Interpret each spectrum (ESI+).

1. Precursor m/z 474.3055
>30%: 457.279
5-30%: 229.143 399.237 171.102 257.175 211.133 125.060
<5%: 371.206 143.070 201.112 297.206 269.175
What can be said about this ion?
Losses from the precursor: NH3 to 457.279. Candidate ion formulas, none certain: C24H44NO8+, score 0.87. Top candidate: [M+NH4]+ of C24H40O8. If C24H44NO8+: main product ions: 457.279 C24H41O8+, 399.237 C21H35O7+, 371.206 C19H31O7+, 257.175 C14H25O4+, 229.143 C12H21O4+, 211.133 C12H19O3+, 171.102 C9H15O3+, 125.060 C7H9O2+. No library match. Retention time: 319 s.

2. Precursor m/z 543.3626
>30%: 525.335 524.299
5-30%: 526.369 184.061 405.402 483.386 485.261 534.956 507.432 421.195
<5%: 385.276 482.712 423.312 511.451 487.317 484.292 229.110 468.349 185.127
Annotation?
The ion is C28H51N2O8+. This ion alone may not settle the call. Retention time: 369 s.

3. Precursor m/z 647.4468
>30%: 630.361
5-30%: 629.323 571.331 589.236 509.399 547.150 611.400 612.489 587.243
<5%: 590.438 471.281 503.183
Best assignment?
Best ion formula, uncertain: C36H64NaO8+. Some main peaks are unassigned, so the spectrum may be mixed. Retention time: 316 s.

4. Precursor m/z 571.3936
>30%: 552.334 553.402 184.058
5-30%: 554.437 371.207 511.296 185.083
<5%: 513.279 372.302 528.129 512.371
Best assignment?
Best ion formula, uncertain: C30H55N2O8+. This ion alone may not settle the call. Some main peaks are unassigned, so the spectrum may be mixed. Retention time: 418 s.

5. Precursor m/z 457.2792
>30%: 257.175 [C14H25O4+] 457.280 [C24H41O8+ (precursor)] 171.102 [C9H15O3+]
5-30%: 239.164 [C14H23O3+] 115.039 [C5H7O3+] 201.112 [C10H17O4+] 325.237 [C19H33O4+ loss of C5H8O4] 125.096 [C8H13O+] 221.154 [C14H21O2+] 189.112 [C9H17O4+] 343.248 [C19H35O5+ loss of C5H6O3]
<5%: 183.102 [C10H15O3+]
What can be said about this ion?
Best ion formula, uncertain: C24H41O8+. Estimated probability 0.70. Retention time: 333 s.
Ranked candidates for C24H40O8 [M+H]+: CC1(C)COC(=O)CCCCCCCC(=O)OCC(C)(C)COC(=O)CCCC(=O)OC1 (in silico): 0.10; not listed: 0.90

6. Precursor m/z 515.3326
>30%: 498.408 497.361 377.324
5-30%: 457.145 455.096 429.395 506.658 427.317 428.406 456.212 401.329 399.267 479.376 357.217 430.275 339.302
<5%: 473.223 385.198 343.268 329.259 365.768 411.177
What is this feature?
Best ion formula, uncertain: C29H48NaO6+. A better scan would help confirm this. Some main peaks are unassigned, so the spectrum may be mixed. Retention time: 324 s.

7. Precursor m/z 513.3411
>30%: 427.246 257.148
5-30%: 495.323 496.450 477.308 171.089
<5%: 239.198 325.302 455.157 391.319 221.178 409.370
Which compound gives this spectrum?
Best ion formula, uncertain: C28H49O8+. A better scan would help confirm this. Some main peaks are unassigned, so the spectrum may be mixed. Retention time: 314 s.

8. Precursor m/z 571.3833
>30%: 171.102 [C9H15O3+] 257.175 [C14H25O4+] 571.384 [C31H55O9+ (precursor)] 229.144 [C12H21O4+] 485.311 [C26H45O8+ loss of C5H10O] 427.269 [C23H39O7+ loss of C8H16O2] 513.343 [C28H49O8+ loss of C3H6O] 239.164 [C14H23O3+] 125.096 [C8H13O+]
5-30%: 297.206 [C17H29O4+] 211.133 [C12H19O3+] 409.259 [C23H37O6+ loss of C8H18O3] 221.154 [C14H21O2+] 153.091 [C9H13O2+] 189.112 [C9H17O4+] 315.217 [C17H31O5+] 399.238 [C21H35O7+ loss of C10H20O2] 343.248 [C19H35O5+] 467.301 [C26H43O7+ loss of C5H12O2] 97.101 [C7H13+] 325.238 [C19H33O4+] 193.122 [C12H17O2+]
Identity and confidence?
Best ion formula, uncertain: C31H55O9+. Estimated probability 0.53. Retention time: 308 s.

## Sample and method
Species: Homo sapiens
Material: plasma
Extract: modified Folch chloroform/methanol
Method: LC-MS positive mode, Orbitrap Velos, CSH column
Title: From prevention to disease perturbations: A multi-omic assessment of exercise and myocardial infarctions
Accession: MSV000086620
